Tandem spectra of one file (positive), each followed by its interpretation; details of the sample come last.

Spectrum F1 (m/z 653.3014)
465.2279, 6% / 479.2455, 26% / 480.2496, 9% / 491.2064, 6% / 493.2596, 17% / 523.2323, 16% / 537.2505, 19% = C32H33N4O4+ / 538.2535, 9% / 547.2342, 14% = C33H31N4O4+ / 548.2357, 8% = C30H34N3O7+ / 551.2650, 32% = C33H35N4O4+ / 552.2741, 100% / 553.2756, 41% / 554.2805, 11% / 565.2369, 5% = C34H33N2O6+ / 579.2598, 10% = C34H35N4O5+ / 580.2623, 11% / 653.2964, 94% = C37H41N4O7+ precursor
ID: Ion C37H41N4O7+, likely [M+H]+ of C37H40N4O7; structure open. Likely class: Tetrapyrroles and derivatives. Eluted at 10.2 min.

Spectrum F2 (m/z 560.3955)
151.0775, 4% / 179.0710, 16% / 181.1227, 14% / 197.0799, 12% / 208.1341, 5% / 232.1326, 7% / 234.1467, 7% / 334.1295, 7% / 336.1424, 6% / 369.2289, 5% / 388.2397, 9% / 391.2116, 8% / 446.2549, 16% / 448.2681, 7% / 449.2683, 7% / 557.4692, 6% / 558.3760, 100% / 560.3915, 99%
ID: Best ion formula, uncertain: C31H55NNaO6+. A better scan would help confirm this. Eluted at 11.2 min.

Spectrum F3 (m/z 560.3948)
105.0688, 11% / 151.0755, 17% = C9H11O2+ / 179.0705, 33% = C10H11O3+ / 197.0804, 32% / 199.0932, 8% = C8H16NaO4+ / 215.0857, 10% / 236.1329, 9% / 239.0903, 12% / 276.1198, 9% / 279.0832, 11% / 391.2143, 10% / 448.2638, 8% = C23H39NNaO6+ / 449.2661, 9% / 451.2285, 9% / 503.3259, 8% / 557.3786, 11% / 558.3739, 23% / 560.3920, 100% = C31H55NNaO6+ precursor
ID: Best ion formula, uncertain: C31H55NNaO6+. Eluted at 11.1 min.

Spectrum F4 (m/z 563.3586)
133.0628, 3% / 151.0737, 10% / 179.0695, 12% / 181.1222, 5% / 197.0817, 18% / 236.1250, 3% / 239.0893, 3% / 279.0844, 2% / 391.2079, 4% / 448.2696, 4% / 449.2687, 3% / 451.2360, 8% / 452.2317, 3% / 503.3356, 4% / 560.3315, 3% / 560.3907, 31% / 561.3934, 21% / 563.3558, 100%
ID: Best ion formula, uncertain: C30H52NaO8+. Eluted at 11.1 min.

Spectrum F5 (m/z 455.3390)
100.0738, 3% / 116.0781, 3% / 125.0600, 5% = C7H9O2+ / 153.0547, 100% = C8H9O3+ / 154.0576, 22% / 171.0650, 41% = C8H11O4+ / 172.0676, 6% / 187.0714, 4% / 261.9448, 2% / 283.1909, 32% = C16H27O4+ / 284.1964, 5% / 417.4182, 2% / 453.2532, 2% / 453.3401, 4%
ID: Best ion formula, uncertain: C26H47O6+. This ion alone may not settle the call. Eluted at 11.2 min.

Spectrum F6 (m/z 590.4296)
127.1458, 8% / 133.0856, 18% / 135.0774, 13% / 165.0922, 9% = C10H13O2+ / 167.1056, 8% = C10H15O2+ / 247.2047, 18% = C17H27O+ / 248.2086, 13% / 291.2361, 12% / 335.2555, 13% / 447.2596, 11% = C22H39O9+ / 451.0569, 10% / 485.3489, 11% = C27H49O7+ / 509.2928, 8% / 543.2692, 13% / 573.3992, 54% = C31H57O9+ / 574.3997, 11% / 575.4027, 11% / 590.4246, 100% = C31H60NO9+ precursor
ID: [M+NH4]+ of C31H56O9; best candidate, uncertain: CCCCCCCCCc1ccc(OCCOCCOCCOCCOCCOCCOCCOCCO)cc1. A better scan would help confirm this. Eluted at 7.8 min.
Structure candidates for C31H56O9 [M+NH4]+, most likely first: CCCCCCCCCc1ccc(OCCOCCOCCOCCOCCOCCOCCOCCO)cc1, p=60%; none of these, p=40%

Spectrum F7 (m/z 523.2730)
207.0646, 5% / 225.0774, 5% = C12H9N4O+ / 264.1212, 3% / 407.2210, 4% = C27H27N4+ / 421.2067, 5% = C27H25N4O+ / 422.2423, 4% / 435.2183, 19% = C28H27N4O+ / 436.2216, 7% / 449.2307, 5% = C29H29N4O+ / 450.2417, 20% = C31H32NO2+ / 451.2466, 7% / 461.2757, 3% = C31H33N4+ / 477.2656, 8% = C31H33N4O+ / 479.2411, 4% = C30H31N4O2+ / 495.2801, 10% = C31H35N4O2+ / 496.2780, 4% / 497.2838, 4% / 523.2696, 100% = C32H35N4O3+ precursor
ID: Ion C32H35N4O3+, likely [M+H]+ of C32H34N4O3; structure open. Likely class: Tetrapyrroles and derivatives. Eluted at 10.1 min.

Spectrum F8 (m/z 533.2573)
117.0686, 17% = C9H9+ / 119.0863, 33% = C9H11+ / 250.1237, 14% = C17H16NO+ / 284.1510, 15% / 316.1877, 15% = C19H26NO3+ / 448.3163, 18% / 450.3297, 63% / 451.3382, 25% / 471.2594, 15% = C32H31N4+ / 499.2211, 20% / 500.2202, 17% / 501.2198, 17% / 515.2454, 78% = C33H31N4O2+ / 516.2541, 28% / 517.2609, 13% / 531.2245, 23% / 531.4036, 13% / 533.2531, 100% = C33H33N4O3+ precursor
ID: Best ion formula, uncertain: C33H33N4O3+. A better scan would help confirm this. Eluted at 10.1 min.

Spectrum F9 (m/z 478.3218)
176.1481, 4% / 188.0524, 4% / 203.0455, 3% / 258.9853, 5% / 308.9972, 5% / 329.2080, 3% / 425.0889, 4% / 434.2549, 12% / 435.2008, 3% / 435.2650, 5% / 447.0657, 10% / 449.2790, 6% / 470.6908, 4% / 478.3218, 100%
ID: [M+H]+ of C33H39N3; best candidate, uncertain: CCN=C1C=CC(=C(c2ccc(N(CC)CC)cc2)c2ccc(N(CC)CC)cc2)c2ccccc21. Eluted at 7.4 min.

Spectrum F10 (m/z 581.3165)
407.2198, 2% / 421.2386, 11% / 422.2448, 4% / 435.2529, 2% / 436.2593, 2% / 465.2296, 2% / 476.2529, 1% / 479.2416, 4% = C30H31N4O2+ / 480.2455, 2% / 493.2601, 4% = C31H33N4O2+ / 494.2668, 11% = C33H36NO3+ / 495.2716, 3% / 507.2727, 3% = C32H35N4O2+ / 508.2809, 2% = C34H38NO3+ / 553.2800, 14% = C33H37N4O4+ / 554.2817, 6% / 555.2833, 2% / 581.3130, 100% = C35H41N4O4+ precursor
ID: Ion C35H41N4O4+, likely [M+H]+ of C35H40N4O4; structure open. Eluted at 8.7 min.

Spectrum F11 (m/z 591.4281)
255.1166, 7% = C20H15+ / 293.1183, 7% = C19H17O3+ / 311.1919, 14% / 329.1973, 12% = C17H29O6+ / 340.2057, 9% / 377.6750, 7% / 404.2262, 7% / 406.6570, 8% / 411.3620, 100% = C29H47O+ / 412.3667, 39% / 413.3696, 9% / 416.2036, 6% / 429.3636, 9% / 549.4127, 8% = C33H57O6+ / 588.3488, 10% / 589.3630, 14% / 589.4298, 9% / 591.4249, 8% = C35H59O7+ precursor
ID: Tentatively CCC(CCC(C)C1CCC2C3C(=O)C=C4CC(OC5OC(CO)C(O)C(O)C5O)CCC4(C)C3CCC12C)C(C)C or a related isomer (C35H58O7, [M+H]+). A better scan would help confirm this. Eluted at 9.2 min.
Structure candidates for C35H58O7 [M+H]+, most likely first: CCC(CCC(C)C1CCC2C3C(=O)C=C4CC(OC5OC(CO)C(O)C(O)C5O)CCC4(C)C3CCC12C)C(C)C, p=52%; none of these, p=48%

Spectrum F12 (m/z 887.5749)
503.2448, 6% / 536.2447, 6% = C34H34NO5+ / 537.2403, 7% = C33H33N2O5+ / 547.2701, 20% = C34H35N4O3+ / 548.2484, 13% / 549.2511, 34% = C33H33N4O4+ / 550.2579, 10% = C35H36NO5+ / 591.2540, 28% / 592.2712, 12% = C37H38NO6+ / 606.2826, 21% = C38H40NO6+ / 607.2927, 50% = C36H39N4O5+ / 608.2670, 21% / 609.2697, 66% = C35H37N4O6+ / 610.2713, 23% / 611.2702, 6% / 885.5881, 66% / 885.6938, 9% / 887.5702, 100% = C55H75N4O6+ precursor
ID: Best ion formula, uncertain: C55H75N4O6+. A better scan would help confirm this. Eluted at 11.6 min.

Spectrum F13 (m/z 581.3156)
133.0969, 2% = C5H13N2O2+ / 219.0933, 2% = C15H11N2+ / 224.1047, 2% / 265.1403, 2% / 421.2370, 8% / 422.2423, 4% = C25H32N3O3+ / 436.2649, 5% = C31H34NO+ / 451.2052, 2% / 476.2597, 2% / 493.2624, 5% = C31H33N4O2+ / 494.2678, 7% = C33H36NO3+ / 495.2729, 7% = C31H35N4O2+ / 496.2782, 2% / 509.2862, 2% / 552.2860, 4% = C34H38N3O4+ / 553.2866, 10% = C33H37N4O4+ / 554.2779, 6% / 581.3120, 100% = C35H41N4O4+ precursor
ID: Ion C35H41N4O4+, likely [M+H]+ of C35H40N4O4; structure open. Eluted at 8.5 min.

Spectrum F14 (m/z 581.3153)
185.0829, 3% / 188.0489, 3% / 355.1860, 2% / 407.2198, 3% / 421.2366, 14% / 422.2379, 4% / 443.7625, 2% / 456.2119, 2% = C29H30NO4+ / 461.2296, 3% = C30H29N4O+ / 493.2606, 6% = C31H33N4O2+ / 494.2680, 12% = C33H36NO3+ / 495.2607, 4% = C32H35N2O3+ / 507.2742, 5% = C32H35N4O2+ / 552.2690, 3% / 553.2800, 16% = C33H37N4O4+ / 554.2761, 6% / 555.2848, 4% / 581.3112, 100% = C35H41N4O4+ precursor
ID: Ion C35H41N4O4+, likely [M+H]+ of C35H40N4O4; structure open. Eluted at 8.5 min.

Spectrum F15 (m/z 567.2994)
319.1940, 2% / 407.2209, 4% / 421.2397, 12% = C28H29N4+ / 422.2442, 2% / 436.2642, 3% / 461.2253, 3% = C31H29N2O2+ / 477.2603, 1% = C31H33N4O+ / 479.2442, 7% = C30H31N4O2+ / 480.2504, 4% = C32H34NO3+ / 494.2658, 11% = C33H36NO3+ / 494.3501, 2% / 495.2772, 2% = C31H35N4O2+ / 496.2739, 2% / 507.2751, 2% = C32H35N4O2+ / 538.2576, 3% / 554.3669, 2% / 565.3715, 12% / 567.2964, 100% = C34H39N4O4+ precursor
ID: Ion C34H39N4O4+, likely [M+H]+ of C34H38N4O4; structure open. Likely class: Tetrapyrroles and derivatives. A better scan would help confirm this. Eluted at 8.2 min.

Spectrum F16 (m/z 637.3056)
477.2256, 15% / 485.2331, 22% / 498.2061, 28% / 499.2082, 31% = C31H31O6+ / 500.2187, 82% / 501.2206, 43% = C33H29N2O3+ / 531.2397, 30% = C33H31N4O3+ / 532.2381, 20% / 549.2474, 35% = C33H33N4O4+ / 550.2542, 40% / 559.2322, 37% = C34H31N4O4+ / 560.2375, 18% / 591.2568, 15% = C35H35N4O5+ / 605.2678, 33% / 606.2703, 16% / 634.2442, 19% / 635.2508, 41% / 637.2991, 100% = C37H41N4O6+ precursor
ID: [M+H]+ of C37H40N4O6; best candidate, uncertain: C=Cc1c2[nH]c(c1C)C=C1NC(=C3c4[nH]c(c(C)c4C(=O)C3C(=O)OC)C=c3[nH]c(c(C=O)c3CC)=C2)C(CCC(=O)OCC)C1C. Eluted at 10.4 min.
Structure candidates for C37H40N4O6 [M+H]+, most likely first: C=Cc1c2[nH]c(c1C)C=C1NC(=C3c4[nH]c(c(C)c4C(=O)C3C(=O)OC)C=c3[nH]c(c(C=O)c3CC)=C2)C(CCC(=O)OCC)C1C, p=68%; none of these, p=32%

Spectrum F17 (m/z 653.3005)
421.2382, 8% / 451.2100, 8% / 465.2265, 16% / 466.2334, 12% / 492.2143, 8% / 503.2431, 14% / 504.2485, 10% / 507.2749, 10% / 508.2783, 9% / 535.2695, 15% / 549.2835, 8% / 551.2666, 7% = C33H35N4O4+ / 552.2737, 22% / 566.2904, 7% / 567.2852, 8% / 579.2626, 16% = C34H35N4O5+ / 635.2850, 8% = C37H39N4O6+ / 653.2985, 100% = C37H41N4O7+ precursor
ID: Ion C37H41N4O7+, likely [M+H]+ of C37H40N4O7; structure open. Likely class: Tetrapyrroles and derivatives. Eluted at 10.9 min.

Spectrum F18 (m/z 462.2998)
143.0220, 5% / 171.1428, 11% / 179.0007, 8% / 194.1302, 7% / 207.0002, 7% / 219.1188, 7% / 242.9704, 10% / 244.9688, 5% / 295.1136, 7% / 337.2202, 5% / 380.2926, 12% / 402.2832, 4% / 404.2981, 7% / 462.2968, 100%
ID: Best ion formula, uncertain: C28H41NNaO3+. This ion alone may not settle the call. Eluted at 9.7 min.

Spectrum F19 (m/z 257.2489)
103.0856, 4% / 109.1071, 5% / 121.9532, 5% / 135.1158, 6% = C10H15+ / 139.1133, 3% / 143.1078, 6% = C8H15O2+ / 145.1229, 4% / 173.1465, 4% / 201.1451, 5% / 229.2164, 100% = C14H29O2+ / 230.2199, 16% / 231.2157, 3% / 247.2277, 32% / 257.2500, 14% = C16H33O2+ precursor
ID: Tentatively Ethyl myristate, CCCCCCCCCCCCCC(=O)OCC or a related isomer (C16H32O2, [M+H]+). Likely class: Fatty Acyls. Eluted at 11.1 min.
Structure candidates for C16H32O2 [M+H]+, most likely first: Ethyl myristate, CCCCCCCCCCCCCC(=O)OCC, p=68%; none of these, p=32%

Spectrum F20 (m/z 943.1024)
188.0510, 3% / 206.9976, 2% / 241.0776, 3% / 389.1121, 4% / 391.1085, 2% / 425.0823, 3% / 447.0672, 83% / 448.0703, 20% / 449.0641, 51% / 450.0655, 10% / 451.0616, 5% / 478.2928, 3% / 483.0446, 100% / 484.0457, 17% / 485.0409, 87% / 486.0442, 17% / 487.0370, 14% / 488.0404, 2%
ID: Best ion formula, uncertain: C40H46Cl6N4NaO4S2+. Eluted at 7.4 min.

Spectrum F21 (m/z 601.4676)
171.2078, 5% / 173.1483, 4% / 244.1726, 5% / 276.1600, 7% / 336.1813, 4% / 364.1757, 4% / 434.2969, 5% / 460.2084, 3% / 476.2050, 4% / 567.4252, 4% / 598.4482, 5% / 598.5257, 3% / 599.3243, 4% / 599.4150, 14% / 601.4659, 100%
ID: Best ion formula, uncertain: C32H66NaO8+. This ion alone may not settle the call. Eluted at 11.6 min.

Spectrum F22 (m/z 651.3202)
284.1486, 9% = C14H22NO5+ / 344.1742, 8% = C22H22N3O+ / 456.2935, 11% = C31H38NO2+ / 486.2193, 12% / 491.2073, 9% / 499.2076, 8% = C31H31O6+ / 515.2424, 9% / 531.2366, 47% = C33H31N4O3+ / 532.2373, 8% / 549.2494, 36% = C33H33N4O4+ / 550.2560, 22% = C35H36NO5+ / 551.2562, 17% = C34H35N2O5+ / 559.2347, 18% / 590.4020, 13% / 605.2788, 16% = C36H37N4O5+ / 606.2720, 12% / 649.3984, 8% / 651.3129, 100% = C38H43N4O6+ precursor
ID: Ion C38H43N4O6+, likely [M+H]+ of C38H42N4O6; structure open. A better scan would help confirm this. Eluted at 10.7 min.

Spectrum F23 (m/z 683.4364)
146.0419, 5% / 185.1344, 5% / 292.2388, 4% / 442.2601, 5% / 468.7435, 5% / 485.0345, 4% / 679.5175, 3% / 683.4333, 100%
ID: Best ion formula, uncertain: C35H64NaO11+. This ion alone may not settle the call. Eluted at 7.6 min.

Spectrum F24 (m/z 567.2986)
161.0857, 7% / 199.0210, 10% / 359.1305, 7% / 399.1642, 7% / 407.2374, 11% / 421.2389, 14% = C28H29N4+ / 422.2369, 10% / 463.2017, 6% = C30H27N2O3+ / 479.2453, 22% = C30H31N4O2+ / 481.6753, 7% / 494.2705, 25% = C33H36NO3+ / 495.2712, 11% / 531.7971, 8% / 551.3741, 7% / 555.1586, 7% / 565.2954, 6% / 565.3704, 11% / 567.2963, 100% = C34H39N4O4+ precursor
ID: Ion C34H39N4O4+, likely [M+H]+ of C34H38N4O4; structure open. A better scan would help confirm this. Eluted at 8.0 min.

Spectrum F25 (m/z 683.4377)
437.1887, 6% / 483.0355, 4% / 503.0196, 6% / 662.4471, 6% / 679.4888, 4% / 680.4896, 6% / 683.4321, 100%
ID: Best ion formula, uncertain: C35H64NaO11+. This ion alone may not settle the call. Eluted at 7.5 min.

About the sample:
Organism: Cyanobacteria
MS platform: maXis
Preparation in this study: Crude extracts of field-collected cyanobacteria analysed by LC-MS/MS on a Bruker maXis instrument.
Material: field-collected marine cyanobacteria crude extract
Method: maXis LC-MS/MS
Data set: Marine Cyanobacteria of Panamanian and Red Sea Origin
Tags: cyanobacteria
